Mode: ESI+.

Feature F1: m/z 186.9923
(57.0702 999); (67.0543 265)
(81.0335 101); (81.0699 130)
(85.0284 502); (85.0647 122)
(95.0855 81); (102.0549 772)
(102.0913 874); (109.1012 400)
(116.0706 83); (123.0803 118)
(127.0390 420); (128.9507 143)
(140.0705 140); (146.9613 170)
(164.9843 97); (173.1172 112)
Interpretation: Unassigned. Eluted at 0.4 min.

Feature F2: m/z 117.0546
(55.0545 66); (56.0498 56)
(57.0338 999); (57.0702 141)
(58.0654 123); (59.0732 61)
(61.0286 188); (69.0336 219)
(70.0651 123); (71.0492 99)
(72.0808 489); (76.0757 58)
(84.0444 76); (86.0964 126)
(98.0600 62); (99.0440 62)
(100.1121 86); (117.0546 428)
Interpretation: Precursor loses C2H4O2 to 57.0338. By mass alone: 99.0440 C5H7O2+, 71.0492 C4H7O+, 69.0336 C4H5O+, 61.0286 C2H5O2+, 57.0702 C4H9+, 57.0338 C3H5O+, 56.0498 C3H6N+, 55.0545 C4H7+. Eluted at 0.4 min.

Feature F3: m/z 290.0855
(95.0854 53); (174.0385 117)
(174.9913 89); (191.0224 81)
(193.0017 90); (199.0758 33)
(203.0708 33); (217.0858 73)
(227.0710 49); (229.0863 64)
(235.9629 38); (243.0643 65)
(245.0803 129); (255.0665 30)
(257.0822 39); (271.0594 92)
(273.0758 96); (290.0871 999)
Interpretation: Reads as metal adduct ion. Eluted at 0.4 min.

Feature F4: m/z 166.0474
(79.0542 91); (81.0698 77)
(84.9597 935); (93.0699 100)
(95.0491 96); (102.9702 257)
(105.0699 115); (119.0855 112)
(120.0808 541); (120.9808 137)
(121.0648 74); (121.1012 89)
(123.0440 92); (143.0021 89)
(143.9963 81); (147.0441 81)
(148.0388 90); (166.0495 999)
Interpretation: By mass alone: 148.0388 C8H6NO2+, 95.0491 C6H7O+. Eluted at 0.4 min.

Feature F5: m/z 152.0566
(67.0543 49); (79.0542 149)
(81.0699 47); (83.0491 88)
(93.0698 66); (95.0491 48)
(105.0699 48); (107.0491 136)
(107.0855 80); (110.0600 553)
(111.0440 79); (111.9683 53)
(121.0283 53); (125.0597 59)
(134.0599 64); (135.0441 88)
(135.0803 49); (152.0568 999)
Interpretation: Best ion formula, uncertain: C5H6N5O+. Eluted at 0.4 min.

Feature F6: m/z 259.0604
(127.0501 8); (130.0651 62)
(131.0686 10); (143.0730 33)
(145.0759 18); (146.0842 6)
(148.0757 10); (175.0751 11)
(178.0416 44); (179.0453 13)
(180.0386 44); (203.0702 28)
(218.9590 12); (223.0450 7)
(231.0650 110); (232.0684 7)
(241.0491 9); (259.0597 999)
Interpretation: Ion formula C14H11O5+; adduct and structure open. A better scan would help confirm this. Eluted at 0.4 min.

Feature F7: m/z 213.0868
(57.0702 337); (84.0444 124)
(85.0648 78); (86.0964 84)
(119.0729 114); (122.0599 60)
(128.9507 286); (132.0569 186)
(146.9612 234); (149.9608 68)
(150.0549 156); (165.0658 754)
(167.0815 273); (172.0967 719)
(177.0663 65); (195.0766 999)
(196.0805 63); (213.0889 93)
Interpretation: Tentatively NC(CO)C(O)c1ccc([N+](=O)[O-])cc1 (C9H12N2O4, [M+H]+). Likely class: Benzene and substituted derivatives. Eluted at 0.4 min.
Fragment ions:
57.0702 C4H9+
84.0444 C4H6NO+
85.0648 C5H9O+
119.0729 C8H9N+•
122.0599 C7H8NO+ (C2H5NO3 lost)
150.0549 C8H8NO2+ (CH5NO2 lost)
165.0658 C8H9N2O2+ (CH4O2 lost)
167.0815 C8H11N2O2+ (CH2O2 lost)
177.0663 C9H9N2O2+ (2 H2O lost)
195.0766 C9H11N2O3+ (H2O lost)
213.0889 precursor
Candidates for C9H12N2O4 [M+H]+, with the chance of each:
NC(CO)C(O)c1ccc([N+](=O)[O-])cc1 (0.63)
other (0.37)

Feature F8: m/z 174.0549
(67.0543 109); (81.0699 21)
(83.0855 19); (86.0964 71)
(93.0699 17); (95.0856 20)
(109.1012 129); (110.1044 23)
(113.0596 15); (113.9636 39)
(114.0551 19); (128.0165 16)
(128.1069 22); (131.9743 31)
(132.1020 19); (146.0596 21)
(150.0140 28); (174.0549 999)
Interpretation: Best ion formula, uncertain: C10H8NO2+. A better scan would help confirm this. Eluted at 0.4 min.

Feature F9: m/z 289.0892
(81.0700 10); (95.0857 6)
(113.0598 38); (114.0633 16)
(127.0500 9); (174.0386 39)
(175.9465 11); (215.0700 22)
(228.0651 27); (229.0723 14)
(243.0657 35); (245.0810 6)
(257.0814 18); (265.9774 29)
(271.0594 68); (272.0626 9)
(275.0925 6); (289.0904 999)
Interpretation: By mass alone: 127.0500 C5H7N2O2+, 113.0598 C6H9O2+, 95.0857 C7H11+, 81.0700 C6H9+. Eluted at 0.4 min.

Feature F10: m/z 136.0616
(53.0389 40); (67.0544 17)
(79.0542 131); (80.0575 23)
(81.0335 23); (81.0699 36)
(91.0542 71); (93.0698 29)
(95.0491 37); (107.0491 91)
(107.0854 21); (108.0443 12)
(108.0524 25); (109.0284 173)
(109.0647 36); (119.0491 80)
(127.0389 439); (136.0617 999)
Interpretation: Best ion formula, uncertain: C5H6N5+. Eluted at 0.4 min.

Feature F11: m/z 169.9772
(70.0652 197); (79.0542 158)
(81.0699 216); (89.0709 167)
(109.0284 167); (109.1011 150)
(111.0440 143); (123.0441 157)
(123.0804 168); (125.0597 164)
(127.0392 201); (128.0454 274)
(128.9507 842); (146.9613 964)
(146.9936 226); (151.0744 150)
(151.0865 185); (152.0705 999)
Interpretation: Likely iron adduct ion: FeC4H6N2O2+. Eluted at 0.4 min.

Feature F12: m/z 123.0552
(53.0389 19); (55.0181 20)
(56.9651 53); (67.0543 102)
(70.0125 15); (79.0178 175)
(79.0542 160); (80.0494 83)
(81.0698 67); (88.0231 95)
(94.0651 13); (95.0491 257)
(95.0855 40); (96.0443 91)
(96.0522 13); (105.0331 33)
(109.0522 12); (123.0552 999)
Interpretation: Ion formula C6H7N2O+; adduct and structure open. Eluted at 0.4 min.

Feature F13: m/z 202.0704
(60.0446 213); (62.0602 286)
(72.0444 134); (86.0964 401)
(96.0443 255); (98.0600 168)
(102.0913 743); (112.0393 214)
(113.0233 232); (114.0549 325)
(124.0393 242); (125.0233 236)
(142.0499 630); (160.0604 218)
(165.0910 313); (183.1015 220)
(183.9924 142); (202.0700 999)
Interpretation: Best ion formula, uncertain: C8H12NO5+. Eluted at 0.5 min.
Fragment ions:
60.0446 C2H6NO+
62.0602 C2H8NO+
72.0444 C3H6NO+
86.0964 C5H12N+
96.0443 C5H6NO+
98.0600 C5H8NO+
102.0913 C5H12NO+ (C3O4 lost)
112.0393 C5H6NO2+ (C3H6O3 lost)
113.0233 C5H5O3+ (C3H7NO2 lost)
114.0549 C5H8NO2+ (C3H4O3 lost)
124.0393 C6H6NO2+ (C2H6O3 lost)
125.0233 C6H5O3+ (C2H7NO2 lost)
142.0499 C6H8NO3+ (C2H4O2 lost)
160.0604 C6H10NO4+ (C2H2O lost)
202.0700 precursor
Candidates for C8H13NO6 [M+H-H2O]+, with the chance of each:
CC(=O)NC1C(=O)OC(CO)C(O)C1O (0.17)
other (0.83)

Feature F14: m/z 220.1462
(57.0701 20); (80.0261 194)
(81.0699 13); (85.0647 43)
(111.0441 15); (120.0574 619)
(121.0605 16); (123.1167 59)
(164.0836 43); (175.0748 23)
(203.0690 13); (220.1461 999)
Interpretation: Likely formula C11H22ClNO ([M+H]+, ion C11H23ClNO+). Likely class: Piperidines. Eluted at 0.5 min.
Fragment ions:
80.0261 C2H7ClN+
85.0647 C5H9O+
120.0574 C5H11ClN+
123.1167 C9H15+ (C2H8ClNO lost)
164.0836 C7H15ClNO+ (C4H8 lost)
220.1461 precursor
Candidates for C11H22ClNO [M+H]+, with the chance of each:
CC1(C)CC(O)CC(C)(C)N1CCCl (in silico) (0.18)
other (0.82)

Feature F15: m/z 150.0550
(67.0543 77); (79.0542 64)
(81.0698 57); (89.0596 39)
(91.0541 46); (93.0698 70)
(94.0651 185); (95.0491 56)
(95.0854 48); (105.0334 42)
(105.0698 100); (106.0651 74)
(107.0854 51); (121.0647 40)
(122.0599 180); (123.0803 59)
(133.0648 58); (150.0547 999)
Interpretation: Best ion formula, uncertain: C8H8NO2+. Eluted at 0.5 min.
Fragment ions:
67.0543 C5H7+ (C3HNO2 lost)
79.0542 C6H7+ (C2HNO2 lost)
91.0541 C7H7+ (CHNO2 lost)
94.0651 C6H8N+ (C2O2 lost)
95.0491 C6H7O+ (C2HNO lost)
105.0334 C7H5O+ (CH3NO lost)
106.0651 C7H8N+ (CO2 lost)
122.0599 C7H8NO+ (CO lost)
150.0547 precursor

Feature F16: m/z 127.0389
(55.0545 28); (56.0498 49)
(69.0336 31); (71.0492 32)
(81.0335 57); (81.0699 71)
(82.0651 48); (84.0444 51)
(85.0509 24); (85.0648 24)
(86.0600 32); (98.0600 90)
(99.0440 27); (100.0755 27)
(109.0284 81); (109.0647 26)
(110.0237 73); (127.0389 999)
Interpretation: Ion formula C6H7O3+; adduct and structure open. Eluted at 0.5 min.

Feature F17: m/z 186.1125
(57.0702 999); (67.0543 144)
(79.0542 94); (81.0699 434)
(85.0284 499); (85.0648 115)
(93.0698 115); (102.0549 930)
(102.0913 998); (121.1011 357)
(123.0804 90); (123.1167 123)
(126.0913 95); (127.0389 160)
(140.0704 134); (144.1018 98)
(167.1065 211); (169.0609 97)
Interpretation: Likely formula C9H15NO3 ([M+H]+, ion C9H16NO3+). Eluted at 0.5 min.
Fragment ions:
57.0702 C4H9+
67.0543 C5H7+
79.0542 C6H7+
81.0699 C6H9+
85.0284 C4H5O2+
85.0648 C5H9O+
93.0698 C7H9+ (C2H7NO3 lost)
102.0549 C4H8NO2+ (C5H8O lost)
102.0913 C5H12NO+ (C4H4O2 lost)
123.0804 C8H11O+ (CH5NO2 lost)
126.0913 C7H12NO+ (C2H4O2 lost)
127.0389 C6H7O3+ (C3H9N lost)
140.0704 C7H10NO2+ (C2H6O lost)
144.1018 C7H14NO2+ (C2H2O lost)
Candidates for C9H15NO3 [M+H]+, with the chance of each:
CC(=O)CC(=O)NC(=O)CC(C)C (in silico) (0.07)
2-methyl-N-(3-oxobutanoyl)butanamide, CCC(C)C(=O)NC(=O)CC(C)=O (0.06)
N-(3-oxobutanoyl)pentanamide, CCCCC(=O)NC(=O)CC(C)=O (0.04)
other (0.83)

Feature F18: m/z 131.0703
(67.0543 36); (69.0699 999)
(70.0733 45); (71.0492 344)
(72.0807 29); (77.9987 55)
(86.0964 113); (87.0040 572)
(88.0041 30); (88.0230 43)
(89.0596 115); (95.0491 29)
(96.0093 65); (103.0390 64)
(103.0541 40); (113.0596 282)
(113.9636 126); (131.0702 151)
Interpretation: Precursor loses H2O to 113.0596, C2H2O to 89.0596, C2H4O2 to 71.0492. By mass alone: 113.0596 C6H9O2+, 103.0390 C4H7O3+, 89.0596 C4H9O2+, 71.0492 C4H7O+, 69.0699 C5H9+. Eluted at 0.5 min.

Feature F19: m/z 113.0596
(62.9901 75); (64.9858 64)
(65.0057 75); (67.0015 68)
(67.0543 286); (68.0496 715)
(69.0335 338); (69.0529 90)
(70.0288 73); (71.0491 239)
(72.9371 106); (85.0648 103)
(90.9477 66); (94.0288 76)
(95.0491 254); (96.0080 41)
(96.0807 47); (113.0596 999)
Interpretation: Ion formula C6H9O2+; adduct and structure open. Eluted at 0.5 min.
Fragment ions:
67.0543 C5H7+ (CH2O2 lost)
69.0335 C4H5O+ (C2H4O lost)
71.0491 C4H7O+ (C2H2O lost)
85.0648 C5H9O+ (CO lost)
95.0491 C6H7O+ (H2O lost)
113.0596 precursor
Candidates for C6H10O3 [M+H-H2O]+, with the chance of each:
(Hydroxyethyl)methacrylate, C=C(C)C(=O)OCCO (0.14)
other (0.86)

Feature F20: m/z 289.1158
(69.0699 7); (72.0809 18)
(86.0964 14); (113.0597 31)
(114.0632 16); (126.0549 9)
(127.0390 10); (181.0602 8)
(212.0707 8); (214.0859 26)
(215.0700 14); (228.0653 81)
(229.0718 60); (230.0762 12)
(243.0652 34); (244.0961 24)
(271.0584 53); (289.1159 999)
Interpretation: Best ion formula, uncertain: C13H18N2NaO4+. This ion alone may not settle the call. Eluted at 0.5 min.

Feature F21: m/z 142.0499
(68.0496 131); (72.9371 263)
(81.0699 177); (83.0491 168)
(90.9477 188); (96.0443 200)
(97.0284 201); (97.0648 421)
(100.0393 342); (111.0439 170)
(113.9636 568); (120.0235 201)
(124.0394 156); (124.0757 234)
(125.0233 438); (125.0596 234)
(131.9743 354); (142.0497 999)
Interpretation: Ion formula C6H8NO3+; adduct and structure open. A better scan would help confirm this. Eluted at 0.5 min.

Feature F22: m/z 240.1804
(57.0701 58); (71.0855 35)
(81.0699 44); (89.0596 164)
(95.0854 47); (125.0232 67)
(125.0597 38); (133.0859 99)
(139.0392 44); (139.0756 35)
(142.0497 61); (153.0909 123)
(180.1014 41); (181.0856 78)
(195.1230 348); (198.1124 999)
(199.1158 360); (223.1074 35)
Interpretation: Best ion formula, uncertain: C10H26NO5+. A better scan would help confirm this. Some main peaks are unassigned, so the spectrum may be mixed. Eluted at 0.5 min.

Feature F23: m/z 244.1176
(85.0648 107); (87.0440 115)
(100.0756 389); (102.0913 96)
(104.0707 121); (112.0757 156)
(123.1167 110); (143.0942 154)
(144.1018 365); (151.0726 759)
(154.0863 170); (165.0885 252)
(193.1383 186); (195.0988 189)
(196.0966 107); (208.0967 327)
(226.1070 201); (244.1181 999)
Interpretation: Ion formula C11H18NO5+; adduct and structure open. This ion alone may not settle the call. Eluted at 0.5 min.
Fragment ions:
85.0648 C5H9O+
87.0440 C4H7O2+
100.0756 C5H10NO+
102.0913 C5H12NO+
104.0707 C4H10NO2+
112.0757 C6H10NO+
123.1167 C9H15+
144.1018 C7H14NO2+
154.0863 C8H12NO2+ (C3H6O3 lost)
196.0966 C10H14NO3+ (CH4O2 lost)
208.0967 C11H14NO3+ (2 H2O lost)
226.1070 C11H16NO4+ (H2O lost)
244.1181 precursor

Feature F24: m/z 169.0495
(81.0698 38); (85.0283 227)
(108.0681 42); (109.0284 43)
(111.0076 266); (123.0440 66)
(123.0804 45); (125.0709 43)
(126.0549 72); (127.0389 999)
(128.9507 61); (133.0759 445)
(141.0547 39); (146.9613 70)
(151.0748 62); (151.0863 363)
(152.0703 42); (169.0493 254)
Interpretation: Likely formula C8H8O4 ([M+H]+, ion C8H9O4+). Eluted at 0.6 min.
Fragment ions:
85.0283 C4H5O2+ (C4H4O2 lost)
109.0284 C6H5O2+ (C2H4O2 lost)
111.0076 C5H3O3+ (C3H6O lost)
123.0440 C7H7O2+ (CH2O2 lost)
127.0389 C6H7O3+ (C2H2O lost)
169.0493 precursor

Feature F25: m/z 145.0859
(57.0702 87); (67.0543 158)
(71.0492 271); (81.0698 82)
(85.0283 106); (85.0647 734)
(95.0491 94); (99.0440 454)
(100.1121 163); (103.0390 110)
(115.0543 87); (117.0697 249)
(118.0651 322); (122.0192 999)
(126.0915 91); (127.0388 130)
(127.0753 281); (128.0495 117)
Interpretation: Likely formula C7H12O3 ([M+H]+, ion C7H13O3+). Eluted at 0.6 min.
Fragment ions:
57.0702 C4H9+ (C3H4O3 lost)
67.0543 C5H7+ (C2H6O3 lost)
71.0492 C4H7O+ (C3H6O2 lost)
81.0698 C6H9+ (CH2O2 + H2O lost)
85.0283 C4H5O2+ (C3H8O lost)
85.0647 C5H9O+ (C2H4O2 lost)
95.0491 C6H7O+ (CH6O2 lost)
99.0440 C5H7O2+ (C2H6O lost)
103.0390 C4H7O3+ (C3H6 lost)
127.0753 C7H11O2+ (H2O lost)

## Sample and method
Source: Alternaria
Acquired on: Q Exactive
Time: 3 weeks
Extract: ethyl acetate
Method: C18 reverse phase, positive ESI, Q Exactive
Material: fungal culture extract
Project: Chemical and Genetic Fungal Diversity
Accession: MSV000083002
